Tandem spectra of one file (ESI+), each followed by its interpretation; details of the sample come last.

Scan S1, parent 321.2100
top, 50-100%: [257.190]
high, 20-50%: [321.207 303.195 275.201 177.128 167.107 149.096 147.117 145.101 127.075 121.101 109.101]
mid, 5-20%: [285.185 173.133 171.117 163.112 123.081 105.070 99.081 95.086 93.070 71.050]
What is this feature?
By mass alone: 173.133 C13H17+, 171.117 C13H15+, 147.117 C11H15+, 145.101 C11H13+, 121.101 C9H13+, 109.101 C8H13+, 105.070 C8H9+, 99.081 C6H11O+, 95.086 C7H11+, 93.070 C7H9+, 71.050 C4H7O+. RT 255 s.

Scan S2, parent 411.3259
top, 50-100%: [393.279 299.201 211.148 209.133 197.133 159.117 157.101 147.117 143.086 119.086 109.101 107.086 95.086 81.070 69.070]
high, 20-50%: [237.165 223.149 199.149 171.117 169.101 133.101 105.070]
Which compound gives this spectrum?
Tentative formulas, best first: C28H43O2+ (score 0.88, explains 95%). Assuming C28H43O2+: main product ions: 299.201 C20H27O2+, 237.165 C18H21+, 223.149 C17H19+, 211.148 C16H19+, 209.133 C16H17+, 199.149 C15H19+, 197.133 C15H17+, 171.117 C13H15+, 169.101 C13H13+, 159.117 C12H15+, 157.101 C12H13+, 147.117 C11H15+, 143.086 C11H11+, 133.101 C10H13+, 119.086 C9H11+, 109.101 C8H13+, 107.086 C8H11+, 105.070 C8H9+, 95.086 C7H11+, 81.070 C6H9+, 69.070 C5H9+. RT 286 s.

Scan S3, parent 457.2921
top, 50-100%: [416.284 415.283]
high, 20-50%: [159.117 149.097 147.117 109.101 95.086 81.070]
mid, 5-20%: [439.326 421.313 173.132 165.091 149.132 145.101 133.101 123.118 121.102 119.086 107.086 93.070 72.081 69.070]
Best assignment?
Neutral losses: C2H2O to 415.283. By mass alone: 173.132 C13H17+, 159.117 C12H15+, 149.132 C11H17+, 149.097 C10H13O+, 147.117 C11H15+, 145.101 C11H13+, 133.101 C10H13+, 123.118 C9H15+, 121.102 C9H13+, 119.086 C9H11+, 109.101 C8H13+, 107.086 C8H11+, 95.086 C7H11+, 93.070 C7H9+, 81.070 C6H9+, 72.081 C4H10N+, 69.070 C5H9+. RT 305 s.

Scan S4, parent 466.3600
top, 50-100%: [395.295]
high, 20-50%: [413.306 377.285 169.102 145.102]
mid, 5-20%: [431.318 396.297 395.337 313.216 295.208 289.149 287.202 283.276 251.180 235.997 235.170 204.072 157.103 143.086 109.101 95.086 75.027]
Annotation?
By mass alone: 169.102 C13H13+, 145.102 C11H13+, 143.086 C11H11+, 109.101 C8H13+, 95.086 C7H11+. RT 328 s.

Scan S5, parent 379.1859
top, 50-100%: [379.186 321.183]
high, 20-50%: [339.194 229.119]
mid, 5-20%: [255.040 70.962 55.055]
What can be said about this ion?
Tentative formulas, best first: C15H33NaO7P+ (score 0.24, explains 83%). By mass alone: 55.055 C4H7+. RT 353 s.

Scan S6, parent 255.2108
top, 50-100%: [255.211 [precursor]]
high, 20-50%: [173.133 [C13H17+ (loss of C6H10)]]
mid, 5-20%: [214.217 204.199 195.139 189.203 185.133 [C14H17+ (loss of C5H10)] 159.117 [C12H15+ (loss of C7H12)] 81.070 [C6H9+] 72.971]
What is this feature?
Best ion formula, uncertain: C19H27+. (p = 0.74). RT 374 s.

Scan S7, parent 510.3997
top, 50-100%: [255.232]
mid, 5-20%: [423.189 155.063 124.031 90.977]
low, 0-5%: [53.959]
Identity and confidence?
Tentative formulas, best first: C26H56NO8+ (score 0.16, explains 54%). RT 451 s.

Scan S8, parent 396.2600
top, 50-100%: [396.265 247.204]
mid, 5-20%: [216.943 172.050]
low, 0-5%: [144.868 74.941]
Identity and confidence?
Not annotated. RT 453 s.

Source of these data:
Species: Rattus norvegicus
MS platform: Q Exactive
Preparation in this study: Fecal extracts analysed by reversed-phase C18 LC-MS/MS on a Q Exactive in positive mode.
Sample: treatment: control diet; setting: chronic disruption of rhythms; material: feces
Data set: ONR Primary - Rat - fecal
Keywords: ONR, Stool, metabolomics, sleep, GNPS
MassIVE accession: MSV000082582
